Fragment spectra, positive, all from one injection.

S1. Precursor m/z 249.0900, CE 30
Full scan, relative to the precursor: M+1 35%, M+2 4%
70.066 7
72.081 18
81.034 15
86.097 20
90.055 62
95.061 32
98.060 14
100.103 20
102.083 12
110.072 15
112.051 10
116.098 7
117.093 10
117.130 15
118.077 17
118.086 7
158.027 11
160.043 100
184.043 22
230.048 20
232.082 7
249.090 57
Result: Mass differences fit C3H9NO2 to 158.027. Fragments with one fitting formula: 118.086 C5H12NO2+, 98.060 C5H8NO+, 95.061 C5H7N2+, 90.055 C3H8NO2+, 86.097 C5H12N+, 81.034 C5H5O+, 72.081 C4H10N+, 70.066 C4H8N+. Possible markers: 86.097 (leucine or isoleucine immonium). tR 8.4 min.

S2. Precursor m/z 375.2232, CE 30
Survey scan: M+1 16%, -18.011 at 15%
70.066 7 C4H8N+
84.081 19 C5H10N+
86.097 38 C5H12N+
101.108 6 C5H13N2+
110.071 5 C5H8N3+
116.071 8 C5H10NO2+
129.102 31 C6H13N2O+
130.086 13 C6H12NO2+
146.027 7
147.076 5 C5H11N2O3+
147.113 33 C6H15N2O2+
174.087 6 C6H12N3O3+
198.124 5 C9H16N3O2+
226.118 11 C10H16N3O3+
239.114 7
244.129 19 C10H18N3O4+
245.113 14 C10H17N2O5+
254.048 6
257.124 5 C10H17N4O4+
262.139 100 C10H20N3O5+
263.143 12
375.223 12 C16H31N4O6+ (precursor)
Result: [M+H]+ of C16H30N4O6; a weak lead is aspartylisoleucyllysine, CCC(C)C(NC(=O)C(N)CC(=O)O)C(=O)NC(CCCCN)C(=O)O or something close to it. Estimated probability 0.51. tR 8.4 min.

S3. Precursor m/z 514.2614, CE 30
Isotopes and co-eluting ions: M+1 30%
70.066 18 C4H8N+
72.081 7 C4H10N+
84.081 6 C5H10N+
86.097 7 C5H12N+
110.071 6 C5H8N3+
112.087 11 C5H10N3+
115.087 12 C5H11N2O+
129.102 12 C6H13N2O+
146.027 6
148.060 7 C5H10NO4+
156.077 6 C6H10N3O2+
158.092 5 C6H12N3O2+
159.059 6
211.108 35 C10H15N2O3+
212.111 5
228.134 5 C10H18N3O3+
287.134 16
350.182 8
367.208 10
385.219 75 C16H29N6O5+
386.222 16
514.261 100 C21H36N7O8+ (precursor)
Result: Ion C21H36N7O8+, likely [M+H]+ of C21H35N7O8; structure open. Estimated probability 0.78. tR 8.4 min.

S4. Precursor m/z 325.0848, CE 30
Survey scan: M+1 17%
85.029 8 C4H5O2+
86.006 9 C3H4NS+
127.039 7 C6H7O3+
132.011 67 C4H6NO2S+
133.015 8
146.027 7 C5H8NO2S+
148.076 100 C9H10NO+
149.079 10
160.030 14
161.038 6
162.022 19 C5H8NO3S+
164.029 7
165.055 7 C9H9O3+
175.116 15
177.999 6
194.081 34 C10H12NO3+
195.084 6
200.037 11 C8H10NO3S+
266.113 11
279.079 90 C13H15N2O3S+ loss of CH2O2
280.083 14
307.123 10
Result: Ion C14H17N2O5S+, likely [M+H]+ of C14H16N2O5S; structure open. Estimated probability 0.70. tR 8.5 min.
Chance of each structure for C14H16N2O5S [M+H]+: O=C(O)C1CSC(CNC(Cc2ccc(O)cc2)C(=O)O)=N1 (in silico) 0.15 | other 0.85

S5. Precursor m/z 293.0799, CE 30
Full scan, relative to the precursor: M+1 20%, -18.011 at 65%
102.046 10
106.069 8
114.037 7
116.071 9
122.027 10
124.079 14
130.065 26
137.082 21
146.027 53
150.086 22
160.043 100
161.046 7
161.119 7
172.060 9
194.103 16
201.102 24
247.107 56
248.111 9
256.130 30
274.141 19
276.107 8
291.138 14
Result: Composition C10H17N2O6S+; not identified further. A better scan would help confirm this. tR 8.5 min.

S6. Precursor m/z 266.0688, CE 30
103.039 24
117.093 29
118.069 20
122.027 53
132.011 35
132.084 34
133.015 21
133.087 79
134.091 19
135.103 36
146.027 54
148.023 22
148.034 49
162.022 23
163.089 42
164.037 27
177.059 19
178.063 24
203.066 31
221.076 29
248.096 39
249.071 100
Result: Fragments with one fitting formula: 103.039 C4H7O3+. The spectrum may be mixed. tR 8.5 min.

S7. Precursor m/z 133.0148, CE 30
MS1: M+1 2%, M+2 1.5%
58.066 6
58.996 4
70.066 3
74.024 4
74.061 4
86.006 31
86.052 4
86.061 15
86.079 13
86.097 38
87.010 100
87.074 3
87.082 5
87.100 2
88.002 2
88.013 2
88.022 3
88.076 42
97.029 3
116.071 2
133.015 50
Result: Mass differences fit CH2O2 to 87.010. tR 8.5 min.

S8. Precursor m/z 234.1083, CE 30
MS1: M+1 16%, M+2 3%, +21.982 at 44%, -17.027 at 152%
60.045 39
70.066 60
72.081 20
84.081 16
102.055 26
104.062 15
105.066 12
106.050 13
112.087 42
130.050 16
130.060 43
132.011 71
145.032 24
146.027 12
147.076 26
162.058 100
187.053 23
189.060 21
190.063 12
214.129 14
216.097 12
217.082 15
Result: Ion C8H16N3O5+, likely [M+H]+ of C8H15N3O5; structure open. tR 8.5 min.

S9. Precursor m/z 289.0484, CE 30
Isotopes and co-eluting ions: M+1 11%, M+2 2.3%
70.066 9 C4H8N+
86.051 19
102.045 7
115.087 4
116.017 7 C4H6NOS+
116.071 5 C5H10NO2+
134.091 14
135.067 17
140.016 9 C6H6NOS+
158.027 14 C6H8NO2S+
160.043 6 C6H10NO2S+
186.022 100 C7H8NO3S+
187.025 8
188.111 6
189.096 6
214.017 33 C8H8NO4S+ loss of C2H5NO2
218.094 16
235.120 7
236.104 7
243.043 71 C9H11N2O4S+ loss of CH2O2
244.047 8
253.130 5
Result: Ion C10H13N2O6S+, likely [M+H]+ of C10H12N2O6S; structure open. Likely class: Carboxylic acids and derivatives. Estimated probability 0.85. tR 8.5 min.

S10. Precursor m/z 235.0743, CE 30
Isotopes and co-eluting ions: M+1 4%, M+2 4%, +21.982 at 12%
58.066 10 C3H8N+
60.045 38 C2H6NO+
70.066 42 C4H8N+
74.079 10
86.006 11 C3H4NS+
102.055 20 C4H8NO2+
104.062 20 C8H8+•
105.066 13 C3H9N2O2+
106.050 14 C3H8NO3+
112.087 23
130.050 17 C5H8NO3+
130.060 35
132.011 68 C4H6NO2S+
133.015 11
145.032 25 C6H9O2S+ loss of C2H6N2O2
147.076 27 C5H11N2O3+ loss of C3H4OS
162.058 100 C6H12NO2S+ loss of C2H3NO2
187.053 13 C7H11N2O2S+ loss of CH4O2
189.060 30
190.063 23
216.098 12
217.082 16
Result: Tentative composition C8H15N2O4S+. Another ion of the same compound would help confirm this. Estimated probability 0.87. tR 8.5 min.

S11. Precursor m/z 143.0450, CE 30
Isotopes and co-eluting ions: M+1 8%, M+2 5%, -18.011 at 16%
55.055 3
70.029 10 C3H4NO+ loss of C2H3NO2
70.066 4
72.081 3
82.029 10 C4H4NO+ loss of CH3NO2
87.986 14
97.040 92 C4H5N2O+ loss of CH2O2
97.076 5
98.006 15
98.043 4
98.060 8
98.097 7
99.056 3
101.060 4
102.055 4
114.001 33
123.055 17
125.035 100 C5H5N2O2+ loss of H2O
126.038 7
126.091 7
141.066 5
143.045 35 C5H7N2O3+ (precursor)
Result: Ion C5H7N2O3+, likely [M+H]+ of C5H6N2O3; structure open. Estimated probability 0.83. tR 8.5 min.

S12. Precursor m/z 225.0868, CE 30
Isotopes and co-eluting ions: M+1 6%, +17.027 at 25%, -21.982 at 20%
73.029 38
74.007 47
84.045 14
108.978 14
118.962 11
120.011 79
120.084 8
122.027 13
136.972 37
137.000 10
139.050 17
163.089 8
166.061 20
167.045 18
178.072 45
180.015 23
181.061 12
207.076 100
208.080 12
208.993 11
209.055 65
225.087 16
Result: Tentative composition C10H13N2O4+. tR 8.5 min.

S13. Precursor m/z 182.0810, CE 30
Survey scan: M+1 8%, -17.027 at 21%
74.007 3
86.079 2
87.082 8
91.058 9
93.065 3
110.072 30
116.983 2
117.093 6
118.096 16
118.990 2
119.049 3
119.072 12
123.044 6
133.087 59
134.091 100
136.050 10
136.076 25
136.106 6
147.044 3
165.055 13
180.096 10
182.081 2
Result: Composition C9H12NO3+; not identified further. tR 8.5 min.

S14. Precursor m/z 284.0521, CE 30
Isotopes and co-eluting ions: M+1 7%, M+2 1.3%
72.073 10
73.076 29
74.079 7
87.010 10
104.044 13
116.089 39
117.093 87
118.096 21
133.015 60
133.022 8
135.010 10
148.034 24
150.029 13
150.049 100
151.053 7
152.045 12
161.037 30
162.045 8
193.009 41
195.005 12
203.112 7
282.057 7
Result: Fragments with one fitting formula: 152.045 C6H6N3O2+, 150.029 C6H4N3O2+, 73.076 C3H9N2+. tR 8.5 min.

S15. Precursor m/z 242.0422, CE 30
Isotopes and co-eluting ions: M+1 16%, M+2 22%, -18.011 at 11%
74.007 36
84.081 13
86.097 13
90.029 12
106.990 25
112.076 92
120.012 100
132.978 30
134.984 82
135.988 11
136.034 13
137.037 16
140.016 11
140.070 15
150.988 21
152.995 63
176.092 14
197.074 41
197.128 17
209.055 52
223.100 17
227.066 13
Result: Composition C8H13KNO5+; not identified further. Another ion of the same compound would help confirm this. tR 8.5 min.

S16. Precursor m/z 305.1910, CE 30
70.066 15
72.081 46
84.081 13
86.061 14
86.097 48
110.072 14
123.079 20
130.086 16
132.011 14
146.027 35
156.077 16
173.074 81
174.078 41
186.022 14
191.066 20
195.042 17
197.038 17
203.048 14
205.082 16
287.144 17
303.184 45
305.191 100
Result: Fragments with one fitting formula: 86.097 C5H12N+, 86.061 C4H8NO+, 84.081 C5H10N+, 72.081 C4H10N+, 70.066 C4H8N+. Possible markers: 86.097 (leucine or isoleucine immonium), 84.081 (lysine or pipecolate immonium), 70.066 (proline immonium). The spectrum may be mixed. tR 8.5 min.

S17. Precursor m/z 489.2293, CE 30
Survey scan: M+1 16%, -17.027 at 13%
70.066 31 C4H8N+
86.097 100 C5H12N+
101.071 14 C4H9N2O+
130.050 12 C5H8NO3+
147.076 59 C5H11N2O3+
183.113 9 C9H15N2O2+
202.082 10 C7H12N3O4+
203.102 71 C8H15N2O4+
217.082 23 C8H13N2O5+
227.066 8 C9H11N2O5+
229.118 13 C10H17N2O4+
230.077 27 C8H12N3O5+
231.061 8 C8H11N2O6+
244.092 16 C9H14N3O5+
248.087 12 C8H14N3O6+
261.119 11 C9H17N4O5+
325.150 9
341.109 13 C13H17N4O7+
342.093 11 C13H16N3O8+
343.161 17 C14H23N4O6+
359.119 20 C13H19N4O8+
376.146 10 C13H22N5O8+
Result: Ion C19H33N6O9+, likely [M+H]+ of C19H32N6O9; structure open. Likely class: Polypeptides. Estimated probability 0.83. tR 8.5 min.

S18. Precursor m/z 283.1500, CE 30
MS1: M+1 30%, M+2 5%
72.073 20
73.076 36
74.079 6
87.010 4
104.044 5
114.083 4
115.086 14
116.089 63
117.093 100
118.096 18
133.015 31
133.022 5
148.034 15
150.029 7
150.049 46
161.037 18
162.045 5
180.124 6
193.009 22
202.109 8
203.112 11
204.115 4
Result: Fragments with one fitting formula: 150.029 C6H4N3O2+, 115.086 C5H11N2O+, 73.076 C3H9N2+. tR 8.5 min.

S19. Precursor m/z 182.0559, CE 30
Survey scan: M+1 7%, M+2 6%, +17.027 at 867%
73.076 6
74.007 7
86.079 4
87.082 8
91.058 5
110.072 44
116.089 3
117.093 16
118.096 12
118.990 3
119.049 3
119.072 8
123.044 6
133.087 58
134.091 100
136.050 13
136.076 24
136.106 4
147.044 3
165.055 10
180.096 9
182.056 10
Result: Composition C7H8N3O3+; not identified further. Another ion of the same compound would help confirm this. Much of the strong signal is not assigned to this ion. tR 8.5 min.

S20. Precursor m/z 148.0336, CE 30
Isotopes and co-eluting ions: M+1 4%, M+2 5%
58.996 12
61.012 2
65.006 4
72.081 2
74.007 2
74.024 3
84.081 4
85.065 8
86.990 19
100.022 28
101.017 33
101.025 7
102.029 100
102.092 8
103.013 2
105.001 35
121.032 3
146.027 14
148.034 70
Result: Composition C5H8NO2S+; not identified further. The selected precursor is its M+2 isotope peak. tR 8.6 min.

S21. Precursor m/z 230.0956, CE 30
70.066 100 C4H8N+
71.069 5
72.081 7 C4H10N+
73.029 4
84.081 4 C5H10N+
99.092 37 C5H11N2+
100.095 3
120.011 5 C3H6NO2S+
132.011 2
161.038 11 C5H9N2O2S+ loss of C4H7N
183.115 5
185.092 10
195.040 12
213.050 5
213.069 2
213.087 5
214.129 2
215.085 3
228.170 3
Result: Tentative composition C9H16N3O2S+. Estimated probability 0.81. The spectrum may be mixed. tR 8.6 min.

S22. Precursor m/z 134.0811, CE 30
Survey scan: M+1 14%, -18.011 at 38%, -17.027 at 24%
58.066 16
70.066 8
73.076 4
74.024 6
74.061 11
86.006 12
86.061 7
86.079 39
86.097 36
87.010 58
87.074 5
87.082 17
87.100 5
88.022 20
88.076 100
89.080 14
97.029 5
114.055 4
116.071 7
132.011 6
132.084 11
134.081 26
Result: Tentative composition C5H12NO3+. Another ion of the same compound would help confirm this. tR 8.6 min.

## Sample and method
Organism or sample type: Mus musculus gut microbiota
Mass spectrometer: Thermo Q Exactive Orbitrap
Run details: treatment: 13C-inulin; dose: 4 g/L; time: 24 h; material: culture medium of fecal microbiota; method: HILIC positive mode; matrix: Media
Data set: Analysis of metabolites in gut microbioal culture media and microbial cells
